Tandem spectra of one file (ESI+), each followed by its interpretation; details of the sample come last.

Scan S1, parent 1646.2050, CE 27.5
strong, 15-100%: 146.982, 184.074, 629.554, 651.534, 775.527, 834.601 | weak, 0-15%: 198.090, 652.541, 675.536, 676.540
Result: Composition C92H172N2NaO16P2+; not identified further. This ion alone may not settle the call. Much of the strong signal is not assigned to this ion. Observed at 11.7 min.

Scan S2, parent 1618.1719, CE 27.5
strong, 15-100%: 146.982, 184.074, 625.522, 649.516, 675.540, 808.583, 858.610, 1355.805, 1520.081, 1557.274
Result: Tentative composition C90H168N2NaO16P2+. This ion alone may not settle the call. Much of the strong signal is not assigned to this ion. Observed at 11.6 min.

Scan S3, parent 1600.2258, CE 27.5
strong, 15-100%: 146.982, 184.074 [C5H15NO4P+], 625.520 | weak, 0-15%: 185.077, 292.617, 353.657, 603.541, 626.519, 721.351, 808.582
Result: Tentative composition C90H173N2O16P2+. Observed at 11.6 min.

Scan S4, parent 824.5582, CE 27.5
strong, 15-100%: 184.074 | weak, 0-15%: 86.097 [C5H12N+], 162.956 [C2H5KO4P+]
Result: Probably PC 36:2, C44H84NO8P, as [M+K]+. This ion alone may not settle the call. The spectrum may be mixed. Observed at 11.5 min.

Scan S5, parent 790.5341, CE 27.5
strong, 15-100%: 184.074, 185.078, 186.078 | weak, 0-15%: 86.097 [C5H12N+], 91.950, 120.966, 164.009 [C2H8NNaO4P+], 187.082, 649.518 [C41H70NaO4+]
Result: Tentative composition C43H78NNaO8P+. The spectrum may be mixed. Observed at 11.5 min.

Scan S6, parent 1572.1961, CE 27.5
strong, 15-100%: 184.074 [C5H15NO4P+] | weak, 0-15%: 125.000, 322.908, 760.591, 1483.321
Result: Probably PC 36:2, C44H84NO8P, as [2M+H]+. This ion alone may not settle the call. Observed at 11.8 min.

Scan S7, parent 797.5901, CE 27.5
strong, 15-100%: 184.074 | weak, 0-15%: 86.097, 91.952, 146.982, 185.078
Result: Tentative composition C45H83NO8P+. The spectrum may be mixed. Observed at 11.7 min.

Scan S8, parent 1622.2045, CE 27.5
strong, 15-100%: 146.982 [C2H5NaO4P+], 184.074 | weak, 0-15%: 198.089, 625.519, 626.524, 651.535, 652.537, 775.524, 776.528, 834.601
Result: Tentative composition C90H172N2NaO16P2+. Observed at 11.9 min.

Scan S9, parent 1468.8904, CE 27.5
strong, 15-100%: 126.055 [C6H8NO2+], 146.982, 186.076 [C8H12NO4+], 204.087 [C8H14NO5+], 250.254 [C17H32N+], 264.270 [C18H34N+], 355.760, 499.168, 1025.529, 1318.791
Result: Tentative composition C72H130N3O27+. Observed at 11.6 min.

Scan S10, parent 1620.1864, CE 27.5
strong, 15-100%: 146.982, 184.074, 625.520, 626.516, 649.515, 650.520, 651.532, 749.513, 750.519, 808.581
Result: Tentative composition C92H169N2O16P2+. This ion alone may not settle the call. Much of the strong signal is not assigned to this ion. Observed at 11.5 min.

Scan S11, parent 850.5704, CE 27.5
strong, 15-100%: 86.097 [C5H12N+], 162.956 [C2H5KO4P+], 184.074 | weak, 0-15%: 91.949, 146.982, 222.015, 426.263, 599.500, 729.849, 791.494 [C43H77KO8P+ loss of C3H9N]
Result: Probably PC 38:3, C46H86NO8P, as [M+K]+. This ion alone may not settle the call. Observed at 11.9 min.

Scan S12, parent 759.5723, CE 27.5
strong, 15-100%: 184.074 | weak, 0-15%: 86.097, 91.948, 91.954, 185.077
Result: Probably PC 34:2, C42H80NO8P, as [M+H]+. The selected precursor is its M+1 isotope peak. Observed at 11.9 min.

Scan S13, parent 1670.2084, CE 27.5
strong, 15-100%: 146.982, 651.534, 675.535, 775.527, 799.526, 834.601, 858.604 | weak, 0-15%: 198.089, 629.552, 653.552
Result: Tentative composition C94H172N2NaO16P2+. This ion alone may not settle the call. Much of the strong signal is not assigned to this ion. Observed at 11.7 min.

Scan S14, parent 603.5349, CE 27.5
strong, 15-100%: 57.070 [C4H9+], 67.055 [C5H7+], 71.086 [C5H11+], 81.070 [C6H9+], 83.086 [C6H11+], 85.102 [C6H13+], 95.086 [C7H11+], 109.102 [C8H13+], 123.117 [C9H15+], 603.537 [precursor]
Result: Tentative composition C39H71O4+. Observed at 11.6 min.

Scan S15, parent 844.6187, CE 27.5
strong, 15-100%: 86.097 [C5H12N+], 91.951, 146.983 [C2H5NaO4P+], 184.074, 253.968, 284.920, 311.084, 365.738, 661.553, 785.543 [C45H79NaO7P+ loss of C3H9N]
Result: Tentative composition C48H88NNaO7P+. This spectrum alone may not be enough to confirm it. Observed at 11.7 min.

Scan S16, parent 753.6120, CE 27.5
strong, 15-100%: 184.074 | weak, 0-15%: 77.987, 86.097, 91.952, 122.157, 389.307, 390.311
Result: Tentative formulas, best first: C40H86N2O8P+ (79% of fragment height). Observed at 11.6 min.

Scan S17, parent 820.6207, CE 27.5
strong, 15-100%: 184.074 [C5H15NO4P+] | weak, 0-15%: 86.097 [C5H12N+]
Result: C48H87NO7P+; most likely C48H86NO7P as [M+H]+. No structure assigned. Observed at 11.8 min.

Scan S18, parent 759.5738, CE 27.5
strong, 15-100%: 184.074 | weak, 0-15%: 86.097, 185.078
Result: [M+H]+ of PC 34:2, C42H80NO8P. The selected precursor is its M+1 isotope peak. Observed at 11.5 min.

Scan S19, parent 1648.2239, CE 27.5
strong, 15-100%: 184.074 [C5H15NO4P+] | weak, 0-15%: 125.000, 146.982, 198.089, 651.534, 652.541, 812.622, 836.617
Result: Tentative composition C94H173N2O16P2+. Observed at 11.7 min.

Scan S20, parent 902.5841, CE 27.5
strong, 15-100%: 86.097 [C5H12N+], 91.950, 146.982 [C2H5NaO4P+], 629.549, 651.535, 775.526, 834.590 | weak, 0-15%: 81.070 [C6H9+], 219.860, 832.973
Result: Tentative composition C49H86NNaO10P+. This ion alone may not settle the call. Observed at 11.7 min.

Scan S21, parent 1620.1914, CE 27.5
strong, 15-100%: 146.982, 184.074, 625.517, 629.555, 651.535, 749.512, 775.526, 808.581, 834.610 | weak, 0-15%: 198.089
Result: Tentative composition C92H169N2O16P2+. This ion alone may not settle the call. Much of the strong signal is not assigned to this ion. Observed at 11.9 min.

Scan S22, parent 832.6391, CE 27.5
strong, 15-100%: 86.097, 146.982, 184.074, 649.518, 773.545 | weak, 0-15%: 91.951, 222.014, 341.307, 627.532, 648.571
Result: [M+Na]+ of SM 42:4;O2, C47H89N2O6P. The selected precursor is its M+1 isotope peak. The spectrum may be mixed. Observed at 11.6 min.

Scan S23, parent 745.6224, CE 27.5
strong, 15-100%: 184.074 [C5H15NO4P+], 604.540 | weak, 0-15%: 57.070, 67.055, 71.086, 81.070 [C6H9+], 86.097, 95.086 [C7H11+], 109.102, 185.078
Result: Probably SM 37:1;O2, C42H85N2O6P, as [M+H]+. The spectrum may be mixed. Observed at 11.6 min.

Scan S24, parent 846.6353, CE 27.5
strong, 15-100%: 184.074 [C5H15NO4P+] | weak, 0-15%: 86.097 [C5H12N+], 91.953, 146.982, 663.533
Result: C50H89NO7P+; most likely C50H88NO7P as [M+H]+. No structure assigned. A better scan would help confirm this. Observed at 11.7 min.

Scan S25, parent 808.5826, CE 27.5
strong, 15-100%: 86.097 [C5H12N+], 146.982 [C2H5NaO4P+], 184.074, 603.537, 625.519 | weak, 0-15%: 81.070, 95.086, 465.239 [C23H39NaO6P+], 749.512 [C41H75NaO8P+ loss of C3H9N], 808.578 [precursor]
Result: Tentative composition C44H84NNaO8P+. Observed at 11.6 min.

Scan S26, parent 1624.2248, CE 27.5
strong, 15-100%: 184.074 [C5H15NO4P+] | weak, 0-15%: 125.000, 812.618
Result: Probably PC 38:3, C46H86NO8P, as [2M+H]+. This ion alone may not settle the call. Observed at 11.7 min.

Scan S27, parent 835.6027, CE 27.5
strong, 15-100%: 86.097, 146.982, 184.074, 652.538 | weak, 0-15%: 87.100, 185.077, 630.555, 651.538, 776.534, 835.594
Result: Probably PC 40:6, C48H84NO8P, as [M+H]+. The selected precursor is its M+1 isotope peak. Observed at 11.6 min.

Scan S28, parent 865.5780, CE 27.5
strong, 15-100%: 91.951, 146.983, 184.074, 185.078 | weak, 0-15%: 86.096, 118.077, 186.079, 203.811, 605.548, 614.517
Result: C48H83NO10P+; most likely C48H82NO10P as [M+H]+. No structure assigned. The selected precursor is its M+1 isotope peak. Observed at 11.6 min.

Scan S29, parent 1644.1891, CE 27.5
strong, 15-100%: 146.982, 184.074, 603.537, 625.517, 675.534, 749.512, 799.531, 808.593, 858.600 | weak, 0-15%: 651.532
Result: Tentative composition C94H169N2O16P2+. This ion alone may not settle the call. Much of the strong signal is not assigned to this ion. Observed at 11.7 min.

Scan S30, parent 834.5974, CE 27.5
strong, 15-100%: 86.097 [C5H12N+], 146.982 [C2H5NaO4P+], 629.552, 651.534 | weak, 0-15%: 71.086, 95.086, 184.074, 491.254 [C25H41NaO6P+], 775.526 [C43H77NaO8P+ loss of C3H9N], 834.600 [precursor]
Result: C46H86NNaO8P+; most likely C46H86NO8P as [M+Na]+. No structure assigned. Observed at 11.9 min.

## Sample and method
Sample origin: Mus musculus
Acquired on: Thermo Q Exactive Orbitrap
Sample: material: blood plasma; treatment: dimethyl fumarate; medium: linoleic acid-enriched diet; chromatography: Reversed phase; Thermo Acclaim C30 (150 x 2.1mm,3um); sample source: Plasma; diet: LA
Project: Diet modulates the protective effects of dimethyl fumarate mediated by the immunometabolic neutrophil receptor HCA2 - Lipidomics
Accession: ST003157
